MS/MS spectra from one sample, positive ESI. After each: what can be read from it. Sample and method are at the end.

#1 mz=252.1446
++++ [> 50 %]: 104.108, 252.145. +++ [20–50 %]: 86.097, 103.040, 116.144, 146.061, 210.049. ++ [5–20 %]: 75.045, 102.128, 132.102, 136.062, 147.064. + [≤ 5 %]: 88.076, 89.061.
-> Fragments with one fitting formula: 116.144 C7H18N+, 104.108 C5H14NO+, 103.040 C4H7O3+, 102.128 C6H16N+, 86.097 C5H12N+, 75.045 C3H7O2+. Commonly read as 104.108 (choline), 86.097 (leucine or isoleucine immonium), though other structures fit. Ranked ion formulas (unconfirmed): C10H22NO6+ (score 0.34, explains 75%). RT = 1.7 min

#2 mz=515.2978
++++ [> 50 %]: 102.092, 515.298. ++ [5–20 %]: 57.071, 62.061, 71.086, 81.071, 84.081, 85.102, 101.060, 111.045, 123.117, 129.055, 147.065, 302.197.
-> Fragments with one fitting formula: 123.117 C9H15+, 85.102 C6H13+, 84.081 C5H10N+, 81.071 C6H9+, 71.086 C5H11+, 62.061 C2H8NO+, 57.071 C4H9+. RT = 1.7 min

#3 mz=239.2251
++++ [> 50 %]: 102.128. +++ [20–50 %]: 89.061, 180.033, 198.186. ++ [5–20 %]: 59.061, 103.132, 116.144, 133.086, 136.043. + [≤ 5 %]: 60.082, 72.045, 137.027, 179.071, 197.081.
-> Fragments with one fitting formula: 116.144 C7H18N+, 102.128 C6H16N+, 59.061 C2H7N2+. RT = 1.7 min

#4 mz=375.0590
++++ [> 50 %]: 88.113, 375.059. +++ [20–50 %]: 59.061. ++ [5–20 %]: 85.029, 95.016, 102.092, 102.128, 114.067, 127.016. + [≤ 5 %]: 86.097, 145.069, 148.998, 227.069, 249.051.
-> C9H22NaO10P2+; most likely C9H22O10P2 as [M+Na]+. No structure assigned. Much of the strong signal is not assigned to this ion. RT = 1.7 min

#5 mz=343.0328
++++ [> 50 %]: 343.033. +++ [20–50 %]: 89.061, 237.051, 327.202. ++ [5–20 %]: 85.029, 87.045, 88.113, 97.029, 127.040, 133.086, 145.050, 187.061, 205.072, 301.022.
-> Precursor loses C2H2O to 301.022. Fragments with one fitting formula: 89.061 C4H9O2+, 88.113 C5H14N+, 87.045 C4H7O2+, 85.029 C4H5O2+. Commonly read as 89.061 (polyethylene glycol unit), though other structures fit. RT = 1.7 min

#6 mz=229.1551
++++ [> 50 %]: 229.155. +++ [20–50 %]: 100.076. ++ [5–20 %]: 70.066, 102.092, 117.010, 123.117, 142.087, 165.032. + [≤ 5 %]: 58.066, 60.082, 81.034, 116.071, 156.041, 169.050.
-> Best ion formula, uncertain: C11H21N2O3+. (p = 0.70). RT = 1.7 min.
Annotated peaks: 58.066 C3H8N+ | 60.082 C3H10N+ | 70.066 C4H8N+ | 81.034 C5H5O+ | 100.076 C5H10NO+ | 102.092 C5H12NO+ | 116.071 C5H10NO2+ | 123.117 C9H15+ | 142.087 C7H12NO2+ loss of C4H9NO | 229.155 C11H21N2O3+ precursor

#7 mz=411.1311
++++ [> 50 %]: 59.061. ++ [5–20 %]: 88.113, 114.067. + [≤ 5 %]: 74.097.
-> Fragments with one fitting formula: 88.113 C5H14N+, 59.061 C2H7N2+. Ranked ion formulas (unconfirmed): C20H19N4O6+ (score 0.13, explains 90%). RT = 1.8 min

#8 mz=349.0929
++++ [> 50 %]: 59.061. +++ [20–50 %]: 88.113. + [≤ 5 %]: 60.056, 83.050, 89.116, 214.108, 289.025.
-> Fragments with one fitting formula: 88.113 C5H14N+, 59.061 C2H7N2+. Ranked ion formulas (unconfirmed): C11H18N4O7P+ (score 0.09, explains 90%). RT = 1.7 min

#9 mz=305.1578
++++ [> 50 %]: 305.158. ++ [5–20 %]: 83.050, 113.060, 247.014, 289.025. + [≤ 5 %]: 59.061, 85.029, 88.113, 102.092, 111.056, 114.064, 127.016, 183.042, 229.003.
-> The ion is C12H26NaO7+. This ion alone may not settle the call. RT = 1.7 min

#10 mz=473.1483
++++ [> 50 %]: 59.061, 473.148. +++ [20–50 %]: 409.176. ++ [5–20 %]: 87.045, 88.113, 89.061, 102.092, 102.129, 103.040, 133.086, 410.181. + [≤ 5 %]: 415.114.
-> Fragments with one fitting formula: 103.040 C4H7O3+, 102.129 C6H16N+, 89.061 C4H9O2+, 88.113 C5H14N+, 87.045 C4H7O2+, 59.061 C2H7N2+. RT = 1.8 min

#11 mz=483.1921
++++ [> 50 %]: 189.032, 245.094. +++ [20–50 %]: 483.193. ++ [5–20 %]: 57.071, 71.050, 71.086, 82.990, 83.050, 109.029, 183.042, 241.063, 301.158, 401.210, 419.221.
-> Reads as metal adduct ion. (p = 0.58). RT = 1.8 min

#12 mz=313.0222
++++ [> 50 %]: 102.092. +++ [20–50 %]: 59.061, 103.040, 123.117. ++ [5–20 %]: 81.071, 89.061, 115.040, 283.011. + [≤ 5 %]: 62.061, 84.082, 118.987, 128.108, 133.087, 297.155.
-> Fragments with one fitting formula: 115.040 C5H7O3+, 103.040 C4H7O3+, 89.061 C4H9O2+, 81.071 C6H9+, 59.061 C2H7N2+. RT = 1.7 min

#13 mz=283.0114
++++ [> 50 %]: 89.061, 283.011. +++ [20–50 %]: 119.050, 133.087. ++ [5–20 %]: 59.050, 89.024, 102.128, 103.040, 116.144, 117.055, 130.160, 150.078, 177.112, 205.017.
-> Fragments with one fitting formula: 117.055 C5H9O3+, 103.040 C4H7O3+, 89.061 C4H9O2+, 89.024 C3H5O3+, 59.050 C3H7O+. Commonly read as 89.061 (polyethylene glycol unit), though other structures fit. RT = 1.7 min

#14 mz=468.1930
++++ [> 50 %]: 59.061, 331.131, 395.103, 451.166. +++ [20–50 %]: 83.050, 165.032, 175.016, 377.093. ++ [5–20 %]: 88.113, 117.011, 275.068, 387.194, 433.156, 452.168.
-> Precursor loses NH3 to 451.166, H2O + NH3 to 433.156. Fragments with one fitting formula: 88.113 C5H14N+, 59.061 C2H7N2+. Ranked ion formulas (unconfirmed): C23H31N3NaO4S+ (score 0.18, explains 92%). RT = 1.8 min

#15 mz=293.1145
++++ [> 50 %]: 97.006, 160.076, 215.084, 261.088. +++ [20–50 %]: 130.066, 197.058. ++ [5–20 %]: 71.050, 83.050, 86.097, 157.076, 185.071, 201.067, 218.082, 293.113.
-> Probably not a sample metabolite as such: calcium adduct ion, CaC11H22N2O3Na+. (p = 0.67). RT = 1.8 min

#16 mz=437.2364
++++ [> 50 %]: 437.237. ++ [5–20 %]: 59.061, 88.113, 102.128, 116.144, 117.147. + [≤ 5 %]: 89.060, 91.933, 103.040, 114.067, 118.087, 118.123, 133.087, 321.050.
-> Fragments with one fitting formula: 118.123 C6H16NO+, 118.087 C5H12NO2+, 116.144 C7H18N+, 103.040 C4H7O3+, 102.128 C6H16N+, 89.060 C4H9O2+, 88.113 C5H14N+, 59.061 C2H7N2+. RT = 1.7 min

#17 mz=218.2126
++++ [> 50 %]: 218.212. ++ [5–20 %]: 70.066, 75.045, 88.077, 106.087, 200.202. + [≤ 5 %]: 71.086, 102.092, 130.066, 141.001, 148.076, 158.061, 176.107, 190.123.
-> C12H28NO2+; most likely C12H27NO2 as [M+H]+. No structure assigned. Class: Organonitrogen compounds. (p = 0.88). RT = 1.8 min.
Possible structures for C12H27NO2 [M+H]+ (probability): 0.44 2-[2-hydroxyethyl(octyl)amino]ethanol, CCCCCCCCN(CCO)CCO | 0.56 something else
Annotated peaks: 70.066 C4H8N+ | 71.086 C5H11+ | 75.045 C3H7O2+ | 88.077 C4H10NO+ | 102.092 C5H12NO+ | 106.087 C4H12NO2+ | 200.202 C12H26NO+ loss of H2O | 218.212 C12H28NO2+ precursor

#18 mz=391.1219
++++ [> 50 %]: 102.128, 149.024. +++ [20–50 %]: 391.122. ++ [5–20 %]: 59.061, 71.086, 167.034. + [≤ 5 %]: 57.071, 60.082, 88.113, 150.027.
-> The ion is C14H24NaO11+. This ion alone may not settle the call. RT = 1.8 min

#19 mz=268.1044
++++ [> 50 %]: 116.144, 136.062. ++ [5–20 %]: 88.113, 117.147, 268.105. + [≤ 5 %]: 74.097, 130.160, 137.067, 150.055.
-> Likely Adenosine, Nc1ncnc2c1ncn2C1OC(CO)C(O)C1O or a close isomer (C10H13N5O4, [M+H]+). Class: Purine nucleosides. (p = 0.75). RT = 1.7 min.
Possible structures for C10H13N5O4 [M+H]+ (probability): 0.38 Adenosine, Nc1ncnc2c1ncn2C1OC(CO)C(O)C1O | 0.62 something else
Annotated peaks: 136.062 C5H6N5+ | 268.105 C10H14N5O4+ precursor

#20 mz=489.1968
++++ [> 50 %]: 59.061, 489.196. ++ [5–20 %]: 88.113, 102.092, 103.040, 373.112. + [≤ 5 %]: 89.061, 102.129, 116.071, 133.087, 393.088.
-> The ion is C20H34NaO12+. This ion alone may not settle the call. RT = 1.8 min

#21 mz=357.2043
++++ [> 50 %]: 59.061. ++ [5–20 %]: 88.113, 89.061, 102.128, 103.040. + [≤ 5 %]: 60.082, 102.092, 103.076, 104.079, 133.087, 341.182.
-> Fragments with one fitting formula: 103.040 C4H7O3+, 102.128 C6H16N+, 89.061 C4H9O2+, 88.113 C5H14N+, 59.061 C2H7N2+. RT = 1.8 min

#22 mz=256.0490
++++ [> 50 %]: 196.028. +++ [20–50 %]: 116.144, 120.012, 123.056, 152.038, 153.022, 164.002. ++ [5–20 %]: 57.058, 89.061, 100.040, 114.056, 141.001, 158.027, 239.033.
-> Best ion formula, uncertain: C11H11KN3O2+. This ion alone may not settle the call. (p = 0.59). RT = 1.7 min.
Annotated peaks: 100.040 C4H6NO2+ | 114.056 C5H8NO2+ | 123.056 C6H7N2O+ | 196.028 C9H7KN3+ loss of C2H4O2

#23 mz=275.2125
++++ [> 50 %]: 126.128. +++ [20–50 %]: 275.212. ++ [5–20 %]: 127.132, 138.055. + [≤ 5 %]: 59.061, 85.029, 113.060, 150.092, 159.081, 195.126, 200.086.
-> Likely Ropivacaine, CCCN1CCCCC1C(=O)Nc1c(C)cccc1C (C17H26N2O, [M+H]+). Class: Carboxylic acids and derivatives. (p = 0.76). RT = 1.8 min.
Possible structures for C17H26N2O [M+H]+ (probability): 0.76 Ropivacaine, CCCN1CCCCC1C(=O)Nc1c(C)cccc1C | 0.24 something else
Annotated peaks: 126.128 C8H16N+ | 275.212 C17H27N2O+ precursor

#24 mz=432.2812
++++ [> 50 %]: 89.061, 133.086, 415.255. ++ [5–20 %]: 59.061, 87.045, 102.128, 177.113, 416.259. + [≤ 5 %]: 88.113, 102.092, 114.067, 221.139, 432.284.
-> Likely Nonaethylene glycol, OCCOCCOCCOCCOCCOCCOCCOCCOCCO (C18H38O10, [M+NH4]+). Class: Organooxygen compounds. (p = 0.86). RT = 1.7 min.
Possible structures for C18H38O10 [M+NH4]+ (probability): 0.86 Nonaethylene glycol, OCCOCCOCCOCCOCCOCCOCCOCCOCCO | 0.14 something else
Annotated peaks: 87.045 C4H7O2+ | 89.061 C4H9O2+ (piece *CCOCCO) | 133.086 C6H13O3+ (piece *CCOCCOCCO) | 177.113 C8H17O4+ (piece *CCOCCOCCOCCO) | 415.255 C18H39O10+ loss of NH3 | 432.284 C18H42NO10+ precursor

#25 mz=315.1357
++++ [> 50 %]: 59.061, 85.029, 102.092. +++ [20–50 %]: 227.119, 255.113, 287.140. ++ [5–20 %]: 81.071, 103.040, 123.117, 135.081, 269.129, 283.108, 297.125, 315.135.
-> C17H19N2O4+; most likely C17H18N2O4 as [M+H]+. No structure assigned. (p = 0.80). RT = 1.8 min.
Annotated peaks: 59.061 C2H7N2+ | 81.071 C6H9+ | 85.029 C4H5O2+ | 102.092 C5H12NO+ | 103.040 C4H7O3+ | 123.117 C9H15+ | 135.081 C9H11O+ | 227.119 C14H15N2O+ loss of C3H4O3 | 255.113 C15H15N2O2+ loss of C2H4O2 | 269.129 C16H17N2O2+ loss of CH2O2 | 283.108 C16H15N2O3+ loss of CH4O | 287.140 C16H19N2O3+ loss of CO | 297.125 C17H17N2O3+ loss of H2O | 315.135 C17H19N2O4+ precursor

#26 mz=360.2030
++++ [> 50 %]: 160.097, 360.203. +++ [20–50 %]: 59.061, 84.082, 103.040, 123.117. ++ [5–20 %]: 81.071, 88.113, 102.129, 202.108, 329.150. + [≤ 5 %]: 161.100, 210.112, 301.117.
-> Best ion formula, uncertain: C17H30NO7+. This spectrum alone may not be enough to confirm it. (p = 0.67). RT = 1.8 min.
Annotated peaks: 81.071 C6H9+ | 103.040 C4H7O3+ | 123.117 C9H15+ | 160.097 C7H14NO3+ | 202.108 C9H16NO4+ | 210.112 C11H16NO3+ | 360.203 C17H30NO7+ precursor

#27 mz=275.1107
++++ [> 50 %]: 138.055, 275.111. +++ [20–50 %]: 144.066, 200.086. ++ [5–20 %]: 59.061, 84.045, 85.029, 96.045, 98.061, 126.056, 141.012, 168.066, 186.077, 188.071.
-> Fragments with one fitting formula: 85.029 C4H5O2+, 84.045 C4H6NO+, 59.061 C2H7N2+. RT = 1.7 min

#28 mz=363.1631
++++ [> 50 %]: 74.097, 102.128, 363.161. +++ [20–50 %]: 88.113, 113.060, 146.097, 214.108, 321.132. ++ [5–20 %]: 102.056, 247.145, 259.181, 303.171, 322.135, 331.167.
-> Fragments with one fitting formula: 102.128 C6H16N+, 102.056 C4H8NO2+, 88.113 C5H14N+, 74.097 C4H12N+. RT = 1.7 min

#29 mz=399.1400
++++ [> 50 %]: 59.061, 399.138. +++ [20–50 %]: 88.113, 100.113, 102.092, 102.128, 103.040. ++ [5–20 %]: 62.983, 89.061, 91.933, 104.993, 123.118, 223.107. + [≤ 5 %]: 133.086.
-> Fragments with one fitting formula: 123.118 C9H15+, 103.040 C4H7O3+, 102.128 C6H16N+, 100.113 C6H14N+, 89.061 C4H9O2+, 88.113 C5H14N+, 59.061 C2H7N2+. Commonly read as 89.061 (polyethylene glycol unit), though other structures fit. Ranked ion formulas (unconfirmed): C17H23N2O9+ (score 0.15, explains 88%). RT = 1.8 min

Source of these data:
Source: Homo sapiens
Acquired on: Q-Exactive
Preparation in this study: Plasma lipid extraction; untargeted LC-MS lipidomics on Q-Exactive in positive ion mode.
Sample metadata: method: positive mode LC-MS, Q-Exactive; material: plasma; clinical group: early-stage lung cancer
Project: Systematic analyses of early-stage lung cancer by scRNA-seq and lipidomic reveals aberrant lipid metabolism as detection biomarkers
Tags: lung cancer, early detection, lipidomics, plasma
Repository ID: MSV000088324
